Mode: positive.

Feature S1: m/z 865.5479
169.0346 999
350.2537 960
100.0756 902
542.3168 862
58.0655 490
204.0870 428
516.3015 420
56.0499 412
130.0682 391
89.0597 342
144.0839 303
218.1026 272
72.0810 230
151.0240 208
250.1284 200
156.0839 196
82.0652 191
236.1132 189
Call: Small ions: 89.0597 C4H9O2+, 82.0652 C5H8N+, 72.0810 C4H10N+, 58.0655 C3H8N+, 56.0499 C3H6N+. No formula scored well. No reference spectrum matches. Observed at 313 s.

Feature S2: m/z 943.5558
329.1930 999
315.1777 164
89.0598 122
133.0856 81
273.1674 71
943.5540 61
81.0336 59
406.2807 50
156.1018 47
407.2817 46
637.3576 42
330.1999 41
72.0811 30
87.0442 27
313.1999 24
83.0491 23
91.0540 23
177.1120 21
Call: Small ions: 89.0598 C4H9O2+, 81.0336 C5H5O+. No formula scored well. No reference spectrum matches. Observed at 313 s.

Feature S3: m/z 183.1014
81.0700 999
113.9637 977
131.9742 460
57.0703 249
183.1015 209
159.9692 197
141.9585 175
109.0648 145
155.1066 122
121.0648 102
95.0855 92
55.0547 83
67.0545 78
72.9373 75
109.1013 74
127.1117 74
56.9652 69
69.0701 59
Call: C10H15O3+; most likely C10H14O3 as [M+H]+. No structure assigned. Observed at 315 s.

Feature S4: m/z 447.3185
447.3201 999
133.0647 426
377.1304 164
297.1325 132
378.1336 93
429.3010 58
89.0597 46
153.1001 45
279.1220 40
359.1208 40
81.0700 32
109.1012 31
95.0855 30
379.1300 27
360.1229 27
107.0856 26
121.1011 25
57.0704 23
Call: Small ions: 121.1011 C9H13+, 109.1012 C8H13+, 107.0856 C8H11+, 95.0855 C7H11+, 89.0597 C4H9O2+, 81.0700 C6H9+, 57.0704 C4H9+. No formula scored well. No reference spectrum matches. Observed at 315 s.

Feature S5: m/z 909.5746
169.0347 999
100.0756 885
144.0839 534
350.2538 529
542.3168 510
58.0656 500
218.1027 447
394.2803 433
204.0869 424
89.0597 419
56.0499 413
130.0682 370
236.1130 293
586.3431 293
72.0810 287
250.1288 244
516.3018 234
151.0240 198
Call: Small ions: 89.0597 C4H9O2+, 72.0810 C4H10N+, 58.0656 C3H8N+, 56.0499 C3H6N+. No formula scored well. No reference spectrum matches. Observed at 316 s.

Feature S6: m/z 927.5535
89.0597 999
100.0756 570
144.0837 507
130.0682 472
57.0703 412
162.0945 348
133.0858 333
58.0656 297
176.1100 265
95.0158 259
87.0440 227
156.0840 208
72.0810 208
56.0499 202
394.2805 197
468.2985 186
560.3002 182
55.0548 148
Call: Small ions: 89.0597 C4H9O2+, 87.0440 C4H7O2+, 72.0810 C4H10N+, 58.0656 C3H8N+, 57.0703 C4H9+, 56.0499 C3H6N+, 55.0548 C4H7+. No formula scored well. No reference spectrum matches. Observed at 316 s.

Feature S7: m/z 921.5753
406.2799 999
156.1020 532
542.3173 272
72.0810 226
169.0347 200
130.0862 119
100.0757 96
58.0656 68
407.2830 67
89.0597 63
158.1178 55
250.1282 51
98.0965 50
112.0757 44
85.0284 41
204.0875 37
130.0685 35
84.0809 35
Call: Small ions: 158.1178 C8H16NO2+, 156.1020 C8H14NO2+, 130.0862 C6H12NO2+, 100.0757 C5H10NO+, 89.0597 C4H9O2+, 72.0810 C4H10N+, 58.0656 C3H8N+. No formula scored well. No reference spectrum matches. Observed at 317 s.

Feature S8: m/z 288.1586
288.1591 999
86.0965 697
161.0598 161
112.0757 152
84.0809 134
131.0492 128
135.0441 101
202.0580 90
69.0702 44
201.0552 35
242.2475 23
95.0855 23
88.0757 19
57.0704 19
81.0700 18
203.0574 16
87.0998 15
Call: Tentatively Piperanine, O=C(C=CCCc1ccc2c(c1)OCO2)N1CCCCC1 or a related isomer (C17H21NO3, [M+H]+). Likely class: Benzodioxoles. (p = 0.61). Observed at 318 s.
Peaks: 69.0702 = C5H9+ | 84.0809 = C5H10N+ | 86.0965 = C5H12N+ | 112.0757 = C6H10NO+ | 131.0492 = C9H7O+ | 135.0441 = C8H7O2+ | 161.0598 = C10H9O2+ | 201.0552 = C12H9O3+ | 288.1591 = precursor

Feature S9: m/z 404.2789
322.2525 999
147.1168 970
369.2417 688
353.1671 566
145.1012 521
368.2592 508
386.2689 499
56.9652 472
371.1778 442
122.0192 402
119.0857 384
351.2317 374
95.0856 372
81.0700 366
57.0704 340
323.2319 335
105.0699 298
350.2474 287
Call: C24H38NO4+; most likely C24H37NO4 as [M+H]+. No structure assigned. Likely class: Steroids and steroid derivatives. (p = 0.84). Observed at 318 s.
Peaks: 57.0704 = C4H9+ | 81.0700 = C6H9+ | 95.0856 = C7H11+ | 105.0699 = C8H9+ | 119.0857 = C9H11+ | 145.1012 = C11H13+ | 147.1168 = C11H15+ | 322.2525 = C23H32N+ | 350.2474 = C24H32NO+ | 351.2317 = C24H31O2+ | 368.2592 = C24H34NO2+ | 369.2417 = C24H33O3+ | 386.2689 = C24H36NO3+
Structure candidates, most likely first: Bufalin, CC12CCC(O)CC1CCC1C2CCC2(C)C(c3ccc(=O)oc3)CCC12O as [M+NH4]+ 17% | CC(CCC(=O)O)C1CCC2C3CCC4CC(=O)CCC4(C)C3CC(=O)NC12C as [M+H]+ 5% | something else 78%

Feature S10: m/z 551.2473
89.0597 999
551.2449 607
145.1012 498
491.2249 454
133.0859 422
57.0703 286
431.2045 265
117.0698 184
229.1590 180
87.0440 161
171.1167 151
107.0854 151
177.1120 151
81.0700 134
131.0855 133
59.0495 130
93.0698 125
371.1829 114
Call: Tentative composition C26H40NaO11+. (p = 0.56). Observed at 320 s.
Peaks: 57.0703 = C4H9+ | 59.0495 = C3H7O+ | 81.0700 = C6H9+ | 87.0440 = C4H7O2+ | 89.0597 = C4H9O2+ | 93.0698 = C7H9+ | 107.0854 = C8H11+ | 117.0698 = C9H9+ | 131.0855 = C10H11+ | 145.1012 = C11H13+ | 171.1167 = C13H15+ | 177.1120 = C8H17O4+ | 229.1590 = C16H21O+ | 371.1829 = C20H28NaO5+ | 491.2249 = C24H36NaO9+ | 551.2449 = precursor

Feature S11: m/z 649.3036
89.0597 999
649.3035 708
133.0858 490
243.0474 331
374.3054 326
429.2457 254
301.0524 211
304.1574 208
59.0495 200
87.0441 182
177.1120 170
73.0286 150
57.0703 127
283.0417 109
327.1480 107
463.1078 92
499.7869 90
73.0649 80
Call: Small ions: 89.0597 C4H9O2+, 87.0441 C4H7O2+, 73.0649 C4H9O+, 73.0286 C3H5O2+, 59.0495 C3H7O+, 57.0703 C4H9+. No formula scored well. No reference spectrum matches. Observed at 320 s.

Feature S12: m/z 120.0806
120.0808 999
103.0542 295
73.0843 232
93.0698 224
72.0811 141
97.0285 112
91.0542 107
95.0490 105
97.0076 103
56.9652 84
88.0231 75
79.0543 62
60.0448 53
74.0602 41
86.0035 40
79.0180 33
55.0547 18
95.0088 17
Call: Ion formula C8H10N+; adduct and structure open. Observed at 321 s.

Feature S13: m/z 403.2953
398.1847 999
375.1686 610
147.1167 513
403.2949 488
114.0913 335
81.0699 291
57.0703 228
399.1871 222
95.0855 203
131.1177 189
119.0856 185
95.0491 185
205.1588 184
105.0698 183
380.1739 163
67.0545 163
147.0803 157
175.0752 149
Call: Small ions: 147.1167 C11H15+, 119.0856 C9H11+, 114.0913 C6H12NO+, 105.0698 C8H9+, 95.0855 C7H11+, 81.0699 C6H9+, 67.0545 C5H7+, 57.0703 C4H9+. No formula scored well. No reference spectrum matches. Observed at 322 s.

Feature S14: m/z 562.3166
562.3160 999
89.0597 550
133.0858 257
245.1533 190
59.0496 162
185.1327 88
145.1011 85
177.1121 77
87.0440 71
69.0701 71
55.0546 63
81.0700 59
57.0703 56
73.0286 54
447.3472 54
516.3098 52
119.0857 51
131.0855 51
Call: Small ions: 145.1011 C11H13+, 131.0855 C10H11+, 119.0857 C9H11+, 89.0597 C4H9O2+, 87.0440 C4H7O2+, 81.0700 C6H9+, 73.0286 C3H5O2+, 69.0701 C5H9+, 59.0496 C3H7O+, 57.0703 C4H9+, 55.0546 C4H7+. Ranked ion formulas (unconfirmed): C29H49NNaO6S+ (96% of fragment height). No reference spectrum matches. Observed at 323 s.

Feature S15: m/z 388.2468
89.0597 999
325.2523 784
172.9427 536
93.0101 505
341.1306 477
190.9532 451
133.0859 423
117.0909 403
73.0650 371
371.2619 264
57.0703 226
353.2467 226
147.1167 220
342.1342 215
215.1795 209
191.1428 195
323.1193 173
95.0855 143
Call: A weak lead: CAR 14:3, C21H35NO4, [M+Na]+. This ion alone may not settle the call. (p = 0.56). Observed at 323 s.
Peaks: 57.0703 = C4H9+ | 73.0650 = C4H9O+ | 95.0855 = C7H11+ | 117.0909 = C6H13O2+ | 147.1167 = C11H15+ | 191.1428 = C13H19O+ | 215.1795 = C16H23+

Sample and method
Sample origin: Homo sapiens
Mass spectrometer: Q Exactive
Study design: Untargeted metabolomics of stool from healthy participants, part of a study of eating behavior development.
Method: C18 RP-UHPLC, Q Exactive, positive mode
Clinical group: healthy
Material: stool
Extract: ethanol-water (9:1)
Data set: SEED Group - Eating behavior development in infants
